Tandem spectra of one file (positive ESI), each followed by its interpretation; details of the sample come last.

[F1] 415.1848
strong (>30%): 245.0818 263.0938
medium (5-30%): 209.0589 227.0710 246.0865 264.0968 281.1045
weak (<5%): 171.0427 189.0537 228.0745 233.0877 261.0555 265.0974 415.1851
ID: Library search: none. Formula candidates: C22H27N2O6+ 0.14. Elutes at 213 s.

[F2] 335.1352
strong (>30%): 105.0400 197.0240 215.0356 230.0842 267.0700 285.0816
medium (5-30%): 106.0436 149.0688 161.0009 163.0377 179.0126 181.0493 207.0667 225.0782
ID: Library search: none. Formula candidates: C15H19N4O5+ 0.20. Losses from the precursor: C5H8 to 267.0700. Elutes at 225 s.

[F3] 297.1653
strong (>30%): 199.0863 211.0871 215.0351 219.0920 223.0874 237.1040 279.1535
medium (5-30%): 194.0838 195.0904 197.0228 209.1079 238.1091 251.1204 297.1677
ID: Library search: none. Formula candidates: C16H26O3P+ 0.33. Losses from the precursor: H2O to 279.1535. Elutes at 225 s.

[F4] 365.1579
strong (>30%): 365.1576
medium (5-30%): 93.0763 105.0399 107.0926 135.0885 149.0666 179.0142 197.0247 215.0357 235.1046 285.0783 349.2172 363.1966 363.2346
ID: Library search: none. No confident formula. Elutes at 250 s.

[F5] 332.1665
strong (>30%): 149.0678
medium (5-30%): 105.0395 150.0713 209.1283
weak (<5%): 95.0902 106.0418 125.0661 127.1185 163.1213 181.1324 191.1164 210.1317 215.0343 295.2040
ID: Ion formula probably C16H27ClNO4+. This scan alone may not settle the call. Elutes at 260 s.
Assigned peaks: 209.1283: C10H22ClO2+

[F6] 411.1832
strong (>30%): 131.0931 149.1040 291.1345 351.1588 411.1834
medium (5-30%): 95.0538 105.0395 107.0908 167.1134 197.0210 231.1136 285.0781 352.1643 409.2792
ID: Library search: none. No confident formula. Losses from the precursor: C2H4O2 to 351.1588. Elutes at 265 s.

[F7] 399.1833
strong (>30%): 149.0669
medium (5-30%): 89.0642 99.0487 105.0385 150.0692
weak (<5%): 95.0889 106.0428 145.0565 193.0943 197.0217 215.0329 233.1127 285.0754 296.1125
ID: Ion formula probably C23H27O6+. This scan alone may not settle the call. Some main peaks are unassigned, so the spectrum may be mixed. Elutes at 270 s.

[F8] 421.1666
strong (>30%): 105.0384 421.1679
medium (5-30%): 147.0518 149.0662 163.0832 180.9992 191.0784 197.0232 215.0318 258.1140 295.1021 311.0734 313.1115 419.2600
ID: Ion formula probably C23H26NaO6+. This ion alone may not settle the call. Some main peaks are unassigned, so the spectrum may be mixed. Elutes at 271 s.

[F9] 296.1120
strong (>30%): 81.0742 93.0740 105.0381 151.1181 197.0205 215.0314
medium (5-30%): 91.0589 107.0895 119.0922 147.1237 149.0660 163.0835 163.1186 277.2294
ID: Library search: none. No confident formula. Fragments with one fitting formula: 147.1237 C5H15N4O+. Elutes at 280 s.

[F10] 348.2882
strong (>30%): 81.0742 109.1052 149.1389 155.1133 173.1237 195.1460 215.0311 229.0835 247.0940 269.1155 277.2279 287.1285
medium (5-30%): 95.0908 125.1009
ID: Ion formula probably C22H38NO2+. This spectrum alone may not be enough to confirm it. Some main peaks are unassigned, so the spectrum may be mixed. Elutes at 282 s.

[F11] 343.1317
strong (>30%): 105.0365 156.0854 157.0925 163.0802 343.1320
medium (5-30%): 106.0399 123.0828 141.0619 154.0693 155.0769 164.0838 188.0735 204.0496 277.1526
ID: Ion formula probably C13H24N2NaO5S+. This spectrum alone may not be enough to confirm it. Elutes at 297 s.
Assigned peaks: 105.0365: C4H9OS+; 141.0619: C4H10N2NaO2+; 154.0693: C8H12NS+; 156.0854: C8H14NS+; 163.0802: C7H15O2S+; 204.0496: C11H10NOS+; 277.1526: C13H22N2NaO3+ loss of H2O2S; 343.1320: precursor

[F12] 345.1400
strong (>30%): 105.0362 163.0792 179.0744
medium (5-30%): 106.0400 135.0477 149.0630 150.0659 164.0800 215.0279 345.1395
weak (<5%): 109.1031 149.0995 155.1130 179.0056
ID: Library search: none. Formula candidates: C17H21N4O2S+ 0.15. Elutes at 301 s.

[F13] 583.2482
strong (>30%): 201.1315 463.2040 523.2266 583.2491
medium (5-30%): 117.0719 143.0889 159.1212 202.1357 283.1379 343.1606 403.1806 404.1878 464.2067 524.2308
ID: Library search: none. No confident formula. Losses from the precursor: C2H4O2 to 523.2266, C6H12O6 to 403.1806. Elutes at 304 s.

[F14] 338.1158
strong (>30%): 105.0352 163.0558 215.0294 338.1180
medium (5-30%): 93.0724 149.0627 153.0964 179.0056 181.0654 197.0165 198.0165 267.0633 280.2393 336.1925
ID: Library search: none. Formula candidates: C16H18F2N3OS+ 0.86. If right, neutral C16H17F2N3OS, [M+H]+. If C16H18F2N3OS+: peaks explained: 267.0633 C14H13F2OS+, 198.0165 C9H6F2NS+, 197.0165 C8H6FN2OS+, 181.0654 C13H9O+, 93.0724 C4H10FO+. Elutes at 304 s.

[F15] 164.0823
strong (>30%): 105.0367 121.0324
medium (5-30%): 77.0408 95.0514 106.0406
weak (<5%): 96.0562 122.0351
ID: Ion formula probably C8H10N3O+. Some main peaks are unassigned, so the spectrum may be mixed. Elutes at 307 s.

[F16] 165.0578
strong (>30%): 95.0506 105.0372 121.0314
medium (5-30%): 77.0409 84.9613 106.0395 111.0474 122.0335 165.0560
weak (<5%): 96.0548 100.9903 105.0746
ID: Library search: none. Formula candidates: C6H13O3S+ 0.49. Losses from the precursor: C2H4O2 to 105.0372. Elutes at 310 s.

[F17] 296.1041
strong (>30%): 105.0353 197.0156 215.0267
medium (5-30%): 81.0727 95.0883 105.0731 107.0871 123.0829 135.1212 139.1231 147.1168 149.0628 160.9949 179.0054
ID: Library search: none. No confident formula. Fragments with one fitting formula: 107.0871 C8H11+. Elutes at 313 s.

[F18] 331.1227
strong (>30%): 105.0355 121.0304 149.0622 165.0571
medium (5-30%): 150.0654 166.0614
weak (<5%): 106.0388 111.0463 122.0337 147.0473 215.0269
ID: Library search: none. Formula candidates: C16H19N4O2S+ 0.50. If right, neutral C16H18N4O2S, [M+H]+. Elutes at 315 s.

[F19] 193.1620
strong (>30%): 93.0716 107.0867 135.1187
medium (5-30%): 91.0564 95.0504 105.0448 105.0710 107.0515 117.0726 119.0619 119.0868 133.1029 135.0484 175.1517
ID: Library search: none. No confident formula. Losses from the precursor: H2O to 175.1517. Fragments with one fitting formula: 135.1187 C10H15+, 107.0867 C8H11+, 93.0716 C7H9+. Elutes at 317 s.

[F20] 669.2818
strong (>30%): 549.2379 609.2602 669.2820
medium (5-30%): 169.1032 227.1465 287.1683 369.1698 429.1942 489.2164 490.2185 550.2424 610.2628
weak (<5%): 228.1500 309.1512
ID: Ion formula probably C30H46NaO15+. This scan alone may not settle the call. Elutes at 318 s.
Assigned peaks: 169.1032: C13H13+; 309.1512: C20H21O3+; 369.1698: C20H26NaO5+; 489.2164: C19H37O14+; 669.2820: precursor

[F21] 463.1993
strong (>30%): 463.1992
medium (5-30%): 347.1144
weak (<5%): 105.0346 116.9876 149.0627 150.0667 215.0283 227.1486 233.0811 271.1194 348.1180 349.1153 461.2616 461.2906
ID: Ion formula probably C22H32NaO9+. This scan alone may not settle the call. Elutes at 320 s.
Assigned peaks: 105.0346: C7H5O+; 271.1194: C13H19O6+; 347.1144: C16H20NaO7+; 463.1992: precursor

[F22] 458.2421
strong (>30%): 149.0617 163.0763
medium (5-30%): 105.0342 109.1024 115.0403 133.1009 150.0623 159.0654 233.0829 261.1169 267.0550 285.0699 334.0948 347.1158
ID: Ion C22H36NO9+, likely [M+NH4]+ of C22H32O9; structure open. Likely class: Benzene and substituted derivatives. This scan alone may not settle the call. Elutes at 323 s.
Assigned peaks: 105.0342: C7H5O+; 109.1024: C8H13+; 115.0403: C5H7O3+; 133.1009: C10H13+; 149.0617: C9H9O2+; 159.0654: C7H11O4+; 163.0763: C10H11O2+; 233.0829: C13H13O4+

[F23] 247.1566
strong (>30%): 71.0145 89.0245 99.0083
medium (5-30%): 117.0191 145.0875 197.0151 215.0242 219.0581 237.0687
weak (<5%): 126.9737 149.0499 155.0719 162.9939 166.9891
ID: Ion C12H23O5+, likely [M+H]+ of C12H22O5; structure open. This scan alone may not settle the call. Elutes at 325 s.
Assigned peaks: 71.0145: C3H3O2+; 89.0245: C3H5O3+; 99.0083: C4H3O3+; 117.0191: C4H5O4+; 145.0875: C7H13O3+
Structure candidates for C12H22O5 [M+H]+, most likely first: 10% dibutyl (s)-malate, CCCCOC(=O)CC(O)C(=O)OCCCC; 90% something else

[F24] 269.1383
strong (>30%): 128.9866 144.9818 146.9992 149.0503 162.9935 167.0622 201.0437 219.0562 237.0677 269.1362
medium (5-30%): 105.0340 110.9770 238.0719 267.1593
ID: Probably not a sample metabolite as such: calcium adduct ion, CaC8H25N2O5+. Elutes at 326 s.

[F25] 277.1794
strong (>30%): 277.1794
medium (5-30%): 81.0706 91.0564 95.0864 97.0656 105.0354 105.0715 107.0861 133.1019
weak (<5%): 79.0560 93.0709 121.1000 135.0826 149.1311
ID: Ion formula probably C17H25O3+. Elutes at 328 s.
Assigned peaks: 79.0560: C6H7+; 81.0706: C6H9+; 93.0709: C7H9+; 95.0864: C7H11+; 97.0656: C6H9O+; 105.0354: C7H5O+; 105.0715: C8H9+; 107.0861: C8H11+; 121.1000: C9H13+; 133.1019: C10H13+; 135.0826: C9H11O+; 149.1311: C11H17+; 277.1794: precursor

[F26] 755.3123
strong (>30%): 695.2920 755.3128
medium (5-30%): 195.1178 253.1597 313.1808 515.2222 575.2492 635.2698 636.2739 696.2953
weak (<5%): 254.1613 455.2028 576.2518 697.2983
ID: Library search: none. No confident formula. Losses from the precursor: C2H4O2 to 695.2920, C6H12O6 to 575.2492. Elutes at 331 s.

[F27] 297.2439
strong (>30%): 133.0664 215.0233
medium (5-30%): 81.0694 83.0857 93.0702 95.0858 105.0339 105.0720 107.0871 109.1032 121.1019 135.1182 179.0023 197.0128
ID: Ion formula probably C18H33O3+. Elutes at 332 s.
Assigned peaks: 81.0694: C6H9+; 83.0857: C6H11+; 93.0702: C7H9+; 95.0858: C7H11+; 105.0339: C7H5O+; 107.0871: C8H11+; 109.1032: C8H13+; 121.1019: C9H13+; 133.0664: C9H9O+; 135.1182: C10H15+

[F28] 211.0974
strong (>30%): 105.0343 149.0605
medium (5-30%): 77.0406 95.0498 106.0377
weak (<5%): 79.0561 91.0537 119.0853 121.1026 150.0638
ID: [M+H]+ of C11H14O4, probably 2-(2-Hydroxyethoxy)ethyl benzoate, O=C(OCCOCCO)c1ccccc1. Elutes at 333 s.
Assigned peaks: 77.0406: C6H5+ phenyl; 95.0498: C6H7O+; 105.0343: C7H5O+ benzoyl; 149.0605: C9H9O2+ (piece *CCOC(=O)c1ccccc1)
Structure candidates for C11H14O4 [M+H]+, most likely first: 75% 2-(2-Hydroxyethoxy)ethyl benzoate, O=C(OCCOCCO)c1ccccc1; 25% something else

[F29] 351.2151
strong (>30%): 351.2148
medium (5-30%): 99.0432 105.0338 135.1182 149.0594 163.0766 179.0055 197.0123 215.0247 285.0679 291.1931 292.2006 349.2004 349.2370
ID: Composition C20H31O5+; not identified further. This scan alone may not settle the call. Elutes at 334 s.

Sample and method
Species: Homo sapiens
Acquired on: maXis
Preparation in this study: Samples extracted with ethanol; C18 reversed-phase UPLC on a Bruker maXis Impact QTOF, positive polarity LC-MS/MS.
Run details: method: C18 RP-UPLC maXis Impact positive mode; material: oral cavity swab; clinical group: healthy late preterm infant
Keywords: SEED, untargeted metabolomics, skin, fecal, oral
